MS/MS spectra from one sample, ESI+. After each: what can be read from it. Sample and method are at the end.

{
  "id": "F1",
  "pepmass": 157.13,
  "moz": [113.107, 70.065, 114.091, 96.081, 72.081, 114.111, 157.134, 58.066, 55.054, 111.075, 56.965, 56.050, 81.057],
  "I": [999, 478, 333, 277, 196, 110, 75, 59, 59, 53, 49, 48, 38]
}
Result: Low-mass fragments fit 113.107 C6H13N2+. Eluted at 15.2 min.

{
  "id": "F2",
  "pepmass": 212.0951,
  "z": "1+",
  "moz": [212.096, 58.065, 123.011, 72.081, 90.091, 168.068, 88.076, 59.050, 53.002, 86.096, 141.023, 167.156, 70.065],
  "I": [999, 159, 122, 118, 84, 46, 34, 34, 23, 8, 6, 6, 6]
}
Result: Low-mass fragments fit 90.091 C4H12NO+, 88.076 C4H10NO+, 86.096 C5H12N+, 72.081 C4H10N+, 59.050 C3H7O+, 58.065 C3H8N+. Eluted at 15.2 min.

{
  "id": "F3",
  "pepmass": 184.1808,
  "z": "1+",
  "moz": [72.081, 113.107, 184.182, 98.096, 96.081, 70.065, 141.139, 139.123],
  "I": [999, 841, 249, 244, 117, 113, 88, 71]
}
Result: Low-mass fragments fit 141.139 C8H17N2+, 139.123 C8H15N2+, 113.107 C6H13N2+, 98.096 C6H12N+, 96.081 C6H10N+, 72.081 C4H10N+, 70.065 C4H8N+. Eluted at 15.2 min.

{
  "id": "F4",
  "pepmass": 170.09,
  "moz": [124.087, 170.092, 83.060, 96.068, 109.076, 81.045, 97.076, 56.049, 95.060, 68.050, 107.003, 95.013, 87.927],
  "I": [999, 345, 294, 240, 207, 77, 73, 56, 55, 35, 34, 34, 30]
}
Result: Low-mass fragments fit 56.049 C3H6N+. Eluted at 15.3 min.

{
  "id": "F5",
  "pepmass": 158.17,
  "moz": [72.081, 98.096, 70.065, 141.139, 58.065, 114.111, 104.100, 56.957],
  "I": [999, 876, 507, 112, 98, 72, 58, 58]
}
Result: No confident match or formula. Eluted at 15.3 min.

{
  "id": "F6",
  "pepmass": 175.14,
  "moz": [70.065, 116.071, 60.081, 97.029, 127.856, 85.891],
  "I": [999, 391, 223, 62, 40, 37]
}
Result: Not annotated. Eluted at 15.3 min.

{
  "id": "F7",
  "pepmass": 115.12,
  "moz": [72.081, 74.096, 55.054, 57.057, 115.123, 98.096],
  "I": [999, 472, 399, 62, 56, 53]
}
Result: No confident match or formula. Eluted at 15.3 min.

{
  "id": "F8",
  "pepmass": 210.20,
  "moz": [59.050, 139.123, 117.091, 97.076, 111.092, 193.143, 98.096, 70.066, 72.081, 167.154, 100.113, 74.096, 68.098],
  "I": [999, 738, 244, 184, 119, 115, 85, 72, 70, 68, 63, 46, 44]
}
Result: Unknown. Eluted at 15.3 min.

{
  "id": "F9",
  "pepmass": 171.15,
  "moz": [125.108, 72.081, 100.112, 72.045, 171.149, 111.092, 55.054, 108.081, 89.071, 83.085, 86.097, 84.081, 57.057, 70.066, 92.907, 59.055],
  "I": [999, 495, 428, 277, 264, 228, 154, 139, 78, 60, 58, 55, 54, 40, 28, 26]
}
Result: Low-mass fragments fit 125.108 C7H13N2+, 111.092 C6H11N2+, 100.112 C6H14N+, 89.071 C3H9N2O+, 86.097 C5H12N+, 84.081 C5H10N+, 83.085 C6H11+, 72.081 C4H10N+, 72.045 C3H6NO+, 55.054 C4H7+. Eluted at 15.3 min.

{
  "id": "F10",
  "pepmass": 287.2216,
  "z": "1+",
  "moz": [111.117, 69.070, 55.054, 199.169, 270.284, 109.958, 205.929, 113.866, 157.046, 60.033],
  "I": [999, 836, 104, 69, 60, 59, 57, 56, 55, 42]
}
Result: Low-mass fragments fit 111.117 C8H15+, 69.070 C5H9+, 55.054 C4H7+. Eluted at 15.3 min.

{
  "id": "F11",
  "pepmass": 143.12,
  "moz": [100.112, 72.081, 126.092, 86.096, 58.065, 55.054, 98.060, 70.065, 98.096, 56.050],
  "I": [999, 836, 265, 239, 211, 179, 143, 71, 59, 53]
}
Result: Low-mass fragments fit 126.092 C7H12NO+, 58.065 C3H8N+, 56.050 C3H6N+, 55.054 C4H7+. Eluted at 15.3 min.

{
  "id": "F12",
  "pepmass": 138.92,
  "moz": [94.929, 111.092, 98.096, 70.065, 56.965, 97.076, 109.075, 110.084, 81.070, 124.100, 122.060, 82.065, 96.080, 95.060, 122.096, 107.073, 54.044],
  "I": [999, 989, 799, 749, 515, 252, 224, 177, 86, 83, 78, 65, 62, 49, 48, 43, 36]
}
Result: No confident match or formula. Eluted at 15.3 min.

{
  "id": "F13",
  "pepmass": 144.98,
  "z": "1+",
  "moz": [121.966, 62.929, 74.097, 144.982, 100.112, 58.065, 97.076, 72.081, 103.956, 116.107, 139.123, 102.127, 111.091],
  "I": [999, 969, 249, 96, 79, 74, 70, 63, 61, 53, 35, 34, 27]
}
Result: Reads as inorganic or metal-containing ion. Eluted at 15.4 min.

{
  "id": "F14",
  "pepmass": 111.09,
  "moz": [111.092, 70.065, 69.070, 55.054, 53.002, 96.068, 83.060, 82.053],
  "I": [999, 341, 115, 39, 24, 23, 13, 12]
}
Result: Low-mass fragments fit 70.065 C4H8N+, 69.070 C5H9+, 55.054 C4H7+. Commonly read as 70.065 (proline immonium), though other structures fit. Eluted at 15.4 min.

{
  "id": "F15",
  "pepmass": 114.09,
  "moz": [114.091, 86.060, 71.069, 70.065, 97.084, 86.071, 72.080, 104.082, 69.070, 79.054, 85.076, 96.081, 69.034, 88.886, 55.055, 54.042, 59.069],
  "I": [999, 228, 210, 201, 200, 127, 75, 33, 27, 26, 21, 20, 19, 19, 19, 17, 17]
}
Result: Low-mass fragments fit 96.081 C6H10N+, 86.071 C3H8N3+, 86.060 C4H8NO+, 85.076 C4H9N2+, 72.080 C4H10N+, 70.065 C4H8N+, 69.070 C5H9+, 69.034 C4H5O+, 55.055 C4H7+. Commonly read as 70.065 (proline immonium), though other structures fit. Eluted at 15.4 min.

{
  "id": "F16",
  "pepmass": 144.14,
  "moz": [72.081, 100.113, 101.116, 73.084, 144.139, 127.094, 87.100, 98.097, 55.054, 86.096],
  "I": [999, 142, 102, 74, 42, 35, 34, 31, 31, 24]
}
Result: Low-mass fragments fit 100.113 C6H14N+, 72.081 C4H10N+. Eluted at 15.4 min.

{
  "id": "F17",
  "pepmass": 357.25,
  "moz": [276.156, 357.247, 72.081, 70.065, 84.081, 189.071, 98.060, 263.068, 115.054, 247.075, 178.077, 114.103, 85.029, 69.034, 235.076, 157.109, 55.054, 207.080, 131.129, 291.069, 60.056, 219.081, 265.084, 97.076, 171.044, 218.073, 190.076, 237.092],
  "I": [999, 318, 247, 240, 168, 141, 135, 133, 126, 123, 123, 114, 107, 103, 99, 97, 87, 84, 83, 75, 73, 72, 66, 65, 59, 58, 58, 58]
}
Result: Low-mass fragments fit 131.129 C5H15N4+, 115.054 C9H7+, 114.103 C5H12N3+, 98.060 C5H8NO+, 97.076 C5H9N2+, 85.029 C4H5O2+, 84.081 C5H10N+, 72.081 C4H10N+, 70.065 C4H8N+, 69.034 C4H5O+, 55.054 C4H7+. Commonly read as 84.081 (lysine or pipecolate immonium), 70.065 (proline immonium), though other structures fit. Eluted at 15.4 min.

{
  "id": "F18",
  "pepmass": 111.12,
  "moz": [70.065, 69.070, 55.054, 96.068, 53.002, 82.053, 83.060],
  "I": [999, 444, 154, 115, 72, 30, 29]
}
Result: Not annotated. Eluted at 15.5 min.

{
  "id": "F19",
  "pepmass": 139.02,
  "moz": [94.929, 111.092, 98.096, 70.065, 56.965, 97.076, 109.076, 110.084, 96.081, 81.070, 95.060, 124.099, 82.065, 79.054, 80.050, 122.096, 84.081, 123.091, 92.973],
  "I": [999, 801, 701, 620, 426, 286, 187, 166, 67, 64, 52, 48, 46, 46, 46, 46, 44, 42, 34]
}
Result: Reads as inorganic or metal-containing ion. This scan alone may not settle the call. Eluted at 15.5 min.

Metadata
MS platform: Q Exactive
Method: pHILIC, Q Exactive, positive mode MS/MS
Run type: pooled QC
Study: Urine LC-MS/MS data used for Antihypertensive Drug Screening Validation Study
